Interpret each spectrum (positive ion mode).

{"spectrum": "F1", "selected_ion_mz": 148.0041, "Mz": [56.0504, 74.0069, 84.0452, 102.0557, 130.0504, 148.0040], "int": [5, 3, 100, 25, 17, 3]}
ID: The ion is C2H7NNaO3S+. Another ion of the same compound would help confirm this. Some main peaks are unassigned, so the spectrum may be mixed. tR 22 s.

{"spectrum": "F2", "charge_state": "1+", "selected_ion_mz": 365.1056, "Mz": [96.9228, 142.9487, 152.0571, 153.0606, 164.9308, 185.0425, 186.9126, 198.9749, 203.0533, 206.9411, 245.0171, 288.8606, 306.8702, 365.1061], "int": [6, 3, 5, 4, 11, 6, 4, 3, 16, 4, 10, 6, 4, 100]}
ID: Best ion formula, uncertain: C12H22NaO11+. tR 22 s.

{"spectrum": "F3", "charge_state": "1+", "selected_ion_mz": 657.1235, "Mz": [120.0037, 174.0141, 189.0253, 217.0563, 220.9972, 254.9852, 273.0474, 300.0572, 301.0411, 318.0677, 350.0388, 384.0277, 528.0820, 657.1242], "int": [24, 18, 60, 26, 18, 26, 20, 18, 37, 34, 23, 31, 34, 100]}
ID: Ranked ion formulas (unconfirmed): C36H22FN4O6S+, score 0.18. tR 22 s.

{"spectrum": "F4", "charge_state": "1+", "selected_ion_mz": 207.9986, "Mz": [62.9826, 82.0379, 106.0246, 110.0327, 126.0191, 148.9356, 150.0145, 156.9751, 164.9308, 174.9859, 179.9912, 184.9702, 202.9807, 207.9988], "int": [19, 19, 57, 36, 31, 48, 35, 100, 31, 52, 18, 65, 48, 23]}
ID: No confident match or formula. tR 23 s.

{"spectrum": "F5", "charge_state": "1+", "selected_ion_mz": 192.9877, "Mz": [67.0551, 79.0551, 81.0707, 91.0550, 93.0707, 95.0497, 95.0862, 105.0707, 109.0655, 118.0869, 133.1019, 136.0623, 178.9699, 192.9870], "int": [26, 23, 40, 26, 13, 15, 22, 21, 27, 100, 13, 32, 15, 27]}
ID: No annotation. tR 24 s.

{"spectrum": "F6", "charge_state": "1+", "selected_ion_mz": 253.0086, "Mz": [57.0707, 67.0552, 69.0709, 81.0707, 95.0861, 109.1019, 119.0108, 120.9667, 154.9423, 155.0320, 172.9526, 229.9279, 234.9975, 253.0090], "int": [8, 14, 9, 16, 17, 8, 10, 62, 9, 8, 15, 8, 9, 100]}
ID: Likely formula C5H11O8P ([M+Na]+, ion C5H11NaO8P+). tR 25 s.

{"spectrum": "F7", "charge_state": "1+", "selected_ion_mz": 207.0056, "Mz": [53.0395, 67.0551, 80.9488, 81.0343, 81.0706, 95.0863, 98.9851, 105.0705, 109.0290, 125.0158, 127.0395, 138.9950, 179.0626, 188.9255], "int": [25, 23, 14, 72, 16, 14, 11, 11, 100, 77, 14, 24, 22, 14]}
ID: Best ion formula, uncertain: C6H8O6P+. Another ion of the same compound would help confirm this. (p = 0.65). tR 25 s.
Peak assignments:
53.0395 C4H5+
67.0551 C5H7+
81.0343 C5H5O+
98.9851 H4O4P+
109.0290 C6H5O2+ (loss of H3PO4)
127.0395 C6H7O3+ (loss of HPO3)

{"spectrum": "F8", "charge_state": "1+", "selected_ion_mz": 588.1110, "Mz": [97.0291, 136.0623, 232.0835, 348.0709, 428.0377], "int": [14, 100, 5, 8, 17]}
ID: [M+H]+ of C17H27N5O14P2; probably CCOC1OC(COP(=O)(O)OP(=O)(O)OCC2OC(n3cnc4c(N)ncnc43)C(O)C2O)C(O)C1O or a near isomer. Class: Purine nucleotides. (p = 0.70). tR 25 s.
Ranked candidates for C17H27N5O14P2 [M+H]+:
CCOC1OC(COP(=O)(O)OP(=O)(O)OCC2OC(n3cnc4c(N)ncnc43)C(O)C2O)C(O)C1O, p=0.70
none of these, p=0.30
Peak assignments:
97.0291 C5H5O2+

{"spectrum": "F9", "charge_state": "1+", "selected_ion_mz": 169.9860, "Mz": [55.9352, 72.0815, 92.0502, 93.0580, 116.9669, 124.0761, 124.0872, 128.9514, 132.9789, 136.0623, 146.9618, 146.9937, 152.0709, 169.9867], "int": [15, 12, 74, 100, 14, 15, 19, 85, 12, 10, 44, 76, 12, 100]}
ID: No annotation. tR 26 s.

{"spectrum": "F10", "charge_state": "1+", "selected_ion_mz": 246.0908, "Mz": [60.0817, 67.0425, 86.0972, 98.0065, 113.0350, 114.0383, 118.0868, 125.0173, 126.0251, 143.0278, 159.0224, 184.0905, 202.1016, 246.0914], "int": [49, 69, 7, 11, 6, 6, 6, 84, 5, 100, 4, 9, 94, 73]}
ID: Tentatively C[N+](C)(C)C(Cc1cnc(SO)[nH]1)C(=O)O or a related isomer (C9H16N3O3S, [M]+). (p = 0.51). tR 27 s.
Ranked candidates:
C[N+](C)(C)C(C(=O)[O-])C(O)c1c[nH]c(=S)[nH]1 as [M+H]+, p=0.27
C[N+](C)(C)C(Cc1cnc(SO)[nH]1)C(=O)O as [M]+, p=0.21
none of these, p=0.52
Peak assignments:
60.0817 C3H10N+
86.0972 C5H12N+
98.0065 C4H4NS+
113.0350 C4H5N2O2+
114.0383 C5H8NS+
118.0868 C5H12NO2+
125.0173 C5H5N2S+
143.0278 C5H7N2OS+
159.0224 C5H7N2O2S+ (loss of C4H9NO)
184.0905 C8H14N3S+ (loss of CH2O3)
202.1016 C8H16N3OS+ (loss of CO2)
246.0914 C9H16N3O3S+ (precursor)

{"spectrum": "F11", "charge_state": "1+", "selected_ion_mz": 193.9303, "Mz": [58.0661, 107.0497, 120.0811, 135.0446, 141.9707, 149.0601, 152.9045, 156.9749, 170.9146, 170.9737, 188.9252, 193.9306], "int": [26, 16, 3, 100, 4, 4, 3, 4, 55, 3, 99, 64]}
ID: Reads as inorganic or metal-containing ion. This scan alone may not settle the call. (p = 0.78). tR 27 s.

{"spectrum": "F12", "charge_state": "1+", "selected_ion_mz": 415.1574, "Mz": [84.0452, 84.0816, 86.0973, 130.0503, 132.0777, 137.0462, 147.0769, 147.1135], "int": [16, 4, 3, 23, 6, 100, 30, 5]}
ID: Small ions: 147.1135 C6H15N2O2+, 147.0769 C5H11N2O3+, 130.0503 C5H8NO3+, 84.0452 C4H6NO+. Often a marker: 84.0452 (glutamate or glutamine fragment); isomers are possible. Ranked ion formulas (unconfirmed): C15H23N6O8+, score 0.44. tR 29 s.

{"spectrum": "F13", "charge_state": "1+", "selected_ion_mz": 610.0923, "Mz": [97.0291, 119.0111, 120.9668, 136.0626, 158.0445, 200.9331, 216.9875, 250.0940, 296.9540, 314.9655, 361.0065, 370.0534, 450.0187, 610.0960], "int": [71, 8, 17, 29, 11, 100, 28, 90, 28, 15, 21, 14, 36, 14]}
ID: The ion is C17H27N5NaO14P2+. (p = 0.99). tR 29 s.
Peak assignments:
97.0291 C5H5O2+
119.0111 C5H4NaO2+
136.0626 C5H6N5+
158.0445 C5H5N5Na+
610.0960 C17H27N5NaO14P2+ (precursor)

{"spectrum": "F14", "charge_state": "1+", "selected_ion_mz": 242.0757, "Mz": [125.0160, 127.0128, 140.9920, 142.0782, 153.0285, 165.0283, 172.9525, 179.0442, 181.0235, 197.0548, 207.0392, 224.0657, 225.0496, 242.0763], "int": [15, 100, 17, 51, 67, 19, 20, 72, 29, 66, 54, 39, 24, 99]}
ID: Best ion formula, uncertain: C12H15ClNO2+. The selected precursor is its M+2 isotope peak. tR 29 s.

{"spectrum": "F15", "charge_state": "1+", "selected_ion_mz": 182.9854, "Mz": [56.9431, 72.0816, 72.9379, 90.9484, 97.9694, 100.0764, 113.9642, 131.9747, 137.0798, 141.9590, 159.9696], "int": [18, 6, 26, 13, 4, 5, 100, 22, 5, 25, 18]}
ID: Reads as inorganic or metal-containing ion. (p = 0.80). tR 30 s.

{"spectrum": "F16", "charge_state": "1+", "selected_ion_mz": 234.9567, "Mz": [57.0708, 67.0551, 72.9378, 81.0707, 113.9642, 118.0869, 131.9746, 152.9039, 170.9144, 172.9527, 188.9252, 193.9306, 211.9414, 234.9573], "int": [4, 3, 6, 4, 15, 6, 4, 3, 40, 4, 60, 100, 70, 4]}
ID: Reads as inorganic or metal-containing ion. (p = 0.80). tR 31 s.

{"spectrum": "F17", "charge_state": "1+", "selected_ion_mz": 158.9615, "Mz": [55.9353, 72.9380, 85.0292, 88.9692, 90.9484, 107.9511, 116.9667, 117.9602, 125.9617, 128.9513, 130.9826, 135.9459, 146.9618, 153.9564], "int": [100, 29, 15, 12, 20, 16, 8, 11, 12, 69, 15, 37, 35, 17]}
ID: Reads as inorganic or metal-containing ion. (p = 0.80). tR 32 s.

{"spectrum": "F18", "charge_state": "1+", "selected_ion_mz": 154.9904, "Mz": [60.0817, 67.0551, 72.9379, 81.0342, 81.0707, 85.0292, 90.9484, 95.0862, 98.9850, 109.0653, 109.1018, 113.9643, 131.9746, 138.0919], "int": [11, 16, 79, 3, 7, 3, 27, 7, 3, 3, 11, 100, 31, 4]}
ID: Reads as inorganic or metal-containing ion. (p = 0.80). tR 32 s.

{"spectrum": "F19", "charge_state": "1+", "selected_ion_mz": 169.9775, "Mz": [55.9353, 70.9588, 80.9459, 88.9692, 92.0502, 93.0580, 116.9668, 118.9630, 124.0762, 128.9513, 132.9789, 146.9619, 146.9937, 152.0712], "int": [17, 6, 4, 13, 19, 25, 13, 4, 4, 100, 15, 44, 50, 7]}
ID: Reads as inorganic or metal-containing ion. (p = 0.80). tR 32 s.

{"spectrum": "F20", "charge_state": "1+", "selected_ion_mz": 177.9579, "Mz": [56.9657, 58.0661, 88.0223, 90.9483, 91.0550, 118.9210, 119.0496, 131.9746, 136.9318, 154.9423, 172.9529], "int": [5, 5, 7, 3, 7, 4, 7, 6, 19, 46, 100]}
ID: Reads as inorganic or metal-containing ion. (p = 0.80). tR 33 s.

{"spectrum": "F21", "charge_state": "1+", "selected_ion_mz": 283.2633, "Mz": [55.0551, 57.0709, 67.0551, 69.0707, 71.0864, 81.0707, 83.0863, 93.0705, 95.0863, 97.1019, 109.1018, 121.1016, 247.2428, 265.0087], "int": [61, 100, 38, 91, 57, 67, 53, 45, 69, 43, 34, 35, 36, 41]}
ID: Precursor loses 2 H2O to 247.2428. Small ions: 109.1018 C8H13+, 97.1019 C7H13+, 95.0863 C7H11+, 83.0863 C6H11+, 81.0707 C6H9+, 71.0864 C5H11+, 69.0707 C5H9+, 67.0551 C5H7+, 57.0709 C4H9+, 55.0551 C4H7+. tR 34 s.

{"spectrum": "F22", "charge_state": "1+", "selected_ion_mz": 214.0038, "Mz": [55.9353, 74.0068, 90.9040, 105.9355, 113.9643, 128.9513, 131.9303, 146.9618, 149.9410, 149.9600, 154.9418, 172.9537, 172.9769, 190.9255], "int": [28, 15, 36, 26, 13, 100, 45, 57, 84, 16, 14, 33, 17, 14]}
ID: Reads as inorganic or metal-containing ion. (p = 0.80). tR 34 s.

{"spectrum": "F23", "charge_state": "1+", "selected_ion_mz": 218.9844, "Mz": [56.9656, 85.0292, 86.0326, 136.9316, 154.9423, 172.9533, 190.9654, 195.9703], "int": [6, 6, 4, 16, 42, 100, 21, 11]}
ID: Reads as inorganic or metal-containing ion. (p = 0.80). tR 35 s.

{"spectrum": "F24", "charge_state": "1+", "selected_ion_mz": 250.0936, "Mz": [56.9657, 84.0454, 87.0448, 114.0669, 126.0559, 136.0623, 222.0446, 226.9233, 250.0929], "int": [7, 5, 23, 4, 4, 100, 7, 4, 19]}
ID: Best ion formula, uncertain: C10H12N5O3+. Another ion of the same compound would help confirm this. (p = 0.82). tR 35 s.
Peak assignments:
84.0454 C4H6NO+
87.0448 C4H7O2+
136.0623 C5H6N5+
250.0929 C10H12N5O3+ (precursor)

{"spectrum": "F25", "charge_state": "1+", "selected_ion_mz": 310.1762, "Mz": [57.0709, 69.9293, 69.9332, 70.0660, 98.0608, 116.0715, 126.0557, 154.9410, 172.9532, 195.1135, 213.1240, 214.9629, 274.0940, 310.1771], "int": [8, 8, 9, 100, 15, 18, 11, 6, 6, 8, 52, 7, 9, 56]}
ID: [M+H]+ of C15H23N3O4; probably Pro-Pro-Pro, O=C(O)C1CCCN1C(=O)C1CCCN1C(=O)C1CCCN1 or a near isomer. Class: Polypeptides. (p = 0.76). tR 35 s.
Ranked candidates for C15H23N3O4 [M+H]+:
Pro-Pro-Pro, O=C(O)C1CCCN1C(=O)C1CCCN1C(=O)C1CCCN1, p=0.76
none of these, p=0.24
Peak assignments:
57.0709 C4H9+
70.0660 C4H8N+
98.0608 C5H8NO+
116.0715 C5H10NO2+
126.0557 C6H8NO2+
195.1135 C10H15N2O2+
213.1240 C10H17N2O3+ (loss of C5H7NO)
310.1771 C15H24N3O4+ (precursor)

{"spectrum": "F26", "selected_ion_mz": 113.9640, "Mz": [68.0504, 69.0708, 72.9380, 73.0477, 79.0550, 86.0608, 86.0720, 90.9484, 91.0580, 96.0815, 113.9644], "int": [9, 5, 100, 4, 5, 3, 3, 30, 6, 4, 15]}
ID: Probably not a sample metabolite as such: iron adduct ion, FeC2H4NO+. (p = 0.97). tR 37 s.

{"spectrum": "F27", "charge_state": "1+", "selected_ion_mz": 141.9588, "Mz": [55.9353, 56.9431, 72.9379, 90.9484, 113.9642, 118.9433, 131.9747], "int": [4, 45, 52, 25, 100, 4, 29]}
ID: Reads as inorganic or metal-containing ion. (p = 0.80). tR 38 s.

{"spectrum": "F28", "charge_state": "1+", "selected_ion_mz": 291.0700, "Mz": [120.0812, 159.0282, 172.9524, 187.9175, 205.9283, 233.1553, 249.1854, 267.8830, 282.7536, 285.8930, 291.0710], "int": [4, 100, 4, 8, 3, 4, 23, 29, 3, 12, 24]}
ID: [M+Na]+ of C10H12N4O5, probably Inosine, O=c1nc[nH]c2c1ncn2C1OC(CO)C(O)C1O. (p = 0.77). tR 39 s.
Ranked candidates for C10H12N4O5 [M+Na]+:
Inosine, O=c1nc[nH]c2c1ncn2C1OC(CO)C(O)C1O, p=0.77
Allopurinol riboside, OCC1OC(n2ncc3c(O)ncnc32)C(O)C1O, p=0.04
none of these, p=0.19
Peak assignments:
120.0812 C8H10N+
159.0282 C5H4N4NaO+
291.0710 C10H12N4NaO5+ (precursor)

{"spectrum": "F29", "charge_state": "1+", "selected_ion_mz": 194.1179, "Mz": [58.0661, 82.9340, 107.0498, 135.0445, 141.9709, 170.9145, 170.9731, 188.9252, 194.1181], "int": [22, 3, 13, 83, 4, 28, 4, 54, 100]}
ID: Tentatively (4-carboxyphenyl)methyl-trimethylazanium, C[N+](C)(C)Cc1ccc(C(=O)O)cc1 or a related isomer (C11H16NO2, [M]+). (p = 0.51). tR 39 s.
Ranked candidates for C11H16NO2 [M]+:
(4-carboxyphenyl)methyl-trimethylazanium, C[N+](C)(C)Cc1ccc(C(=O)O)cc1, p=0.45
(3-carboxyphenyl)methyl-trimethylazanium, C[N+](C)(C)Cc1cccc(C(=O)O)c1, p=0.03
none of these, p=0.52
Peak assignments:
58.0661 C3H8N+
107.0498 C7H7O+ (loss of C4H9NO)
135.0445 C8H7O2+ (loss of C3H9N)
194.1181 C11H16NO2+ (precursor)

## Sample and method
Organism: Mus musculus
Mass spectrometer: Q Exactive Plus
Run details: latitude and longitude as deposited: 35.19 N, 97.44 W; method: C8 reverse phase, positive polarity, ddMS2, Q Exactive Plus; health: healthy; material: lung tissue; extract: methanol-water then dichloromethane-methanol; treatment: uninfected control
Study: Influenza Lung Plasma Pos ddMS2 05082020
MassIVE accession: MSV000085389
